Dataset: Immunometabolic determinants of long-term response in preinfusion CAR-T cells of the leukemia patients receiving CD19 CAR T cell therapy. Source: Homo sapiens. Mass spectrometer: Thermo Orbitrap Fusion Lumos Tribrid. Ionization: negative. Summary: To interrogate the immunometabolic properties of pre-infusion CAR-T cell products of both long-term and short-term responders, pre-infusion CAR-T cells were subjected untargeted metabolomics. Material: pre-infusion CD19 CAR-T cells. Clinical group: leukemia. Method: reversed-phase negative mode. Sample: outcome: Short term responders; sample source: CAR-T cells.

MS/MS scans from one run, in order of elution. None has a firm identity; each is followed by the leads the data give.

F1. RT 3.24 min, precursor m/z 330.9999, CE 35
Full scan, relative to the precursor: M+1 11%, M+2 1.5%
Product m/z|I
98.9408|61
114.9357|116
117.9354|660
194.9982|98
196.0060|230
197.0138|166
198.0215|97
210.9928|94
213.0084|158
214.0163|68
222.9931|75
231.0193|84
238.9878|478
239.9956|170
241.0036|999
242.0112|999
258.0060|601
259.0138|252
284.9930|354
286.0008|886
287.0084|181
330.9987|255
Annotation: Likely iron adduct ion: FeC10H13NO8-. Estimated probability 0.69.

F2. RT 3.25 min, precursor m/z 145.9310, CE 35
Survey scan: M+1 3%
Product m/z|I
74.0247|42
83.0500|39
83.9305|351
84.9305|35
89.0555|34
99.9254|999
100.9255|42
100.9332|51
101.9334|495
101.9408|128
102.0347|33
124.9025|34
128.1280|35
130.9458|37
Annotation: Likely inorganic or metal-containing ion. Estimated probability 0.80.

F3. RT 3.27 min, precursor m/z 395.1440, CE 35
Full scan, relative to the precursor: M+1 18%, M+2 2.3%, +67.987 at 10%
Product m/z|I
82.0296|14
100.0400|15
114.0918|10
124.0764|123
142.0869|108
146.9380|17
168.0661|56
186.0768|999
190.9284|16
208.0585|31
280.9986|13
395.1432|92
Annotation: No formula scored well. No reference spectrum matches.

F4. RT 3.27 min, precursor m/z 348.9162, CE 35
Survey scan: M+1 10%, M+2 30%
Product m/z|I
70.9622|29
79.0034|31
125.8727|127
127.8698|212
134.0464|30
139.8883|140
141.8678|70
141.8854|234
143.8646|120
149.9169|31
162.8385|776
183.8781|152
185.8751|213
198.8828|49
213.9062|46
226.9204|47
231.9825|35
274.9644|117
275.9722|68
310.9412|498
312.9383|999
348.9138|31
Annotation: Likely inorganic or metal-containing ion. Estimated probability 0.80.

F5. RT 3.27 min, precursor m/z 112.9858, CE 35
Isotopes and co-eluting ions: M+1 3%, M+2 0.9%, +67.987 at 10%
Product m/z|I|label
68.9955|999|CF3-
69.0343|21|
112.9853|30|C2F3O2- (precursor)
Annotation: Likely Trifluoroacetic acid, O=C(O)C(F)(F)F (C2HF3O2, [M-H]-). Likely class: Carboxylic acids and derivatives. This scan alone may not settle the call. Estimated probability 0.77.
Chance of each structure for C2HF3O2 [M-H]-: Trifluoroacetic acid, O=C(O)C(F)(F)F (77%); other (23%)

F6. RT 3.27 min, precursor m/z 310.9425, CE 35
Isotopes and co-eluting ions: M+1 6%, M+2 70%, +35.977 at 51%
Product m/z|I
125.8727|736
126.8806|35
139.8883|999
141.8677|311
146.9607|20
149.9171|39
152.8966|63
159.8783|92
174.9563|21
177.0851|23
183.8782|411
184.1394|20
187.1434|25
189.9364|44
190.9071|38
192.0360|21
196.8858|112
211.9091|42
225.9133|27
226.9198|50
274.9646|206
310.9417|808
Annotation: Likely inorganic or metal-containing ion. Estimated probability 0.80.

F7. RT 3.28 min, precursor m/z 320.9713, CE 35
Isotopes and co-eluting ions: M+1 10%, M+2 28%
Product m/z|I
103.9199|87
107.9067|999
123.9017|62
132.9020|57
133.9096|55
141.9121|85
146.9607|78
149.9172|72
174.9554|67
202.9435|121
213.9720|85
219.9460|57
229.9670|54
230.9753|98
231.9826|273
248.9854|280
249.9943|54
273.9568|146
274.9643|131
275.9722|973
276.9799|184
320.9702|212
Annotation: Likely inorganic or metal-containing ion. Estimated probability 0.80.

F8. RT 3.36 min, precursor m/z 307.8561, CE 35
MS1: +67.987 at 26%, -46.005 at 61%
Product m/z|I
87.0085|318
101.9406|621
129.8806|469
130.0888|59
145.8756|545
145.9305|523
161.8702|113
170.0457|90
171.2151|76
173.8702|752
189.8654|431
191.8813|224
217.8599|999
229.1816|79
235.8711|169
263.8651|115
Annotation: Likely inorganic or metal-containing ion. Estimated probability 0.80.
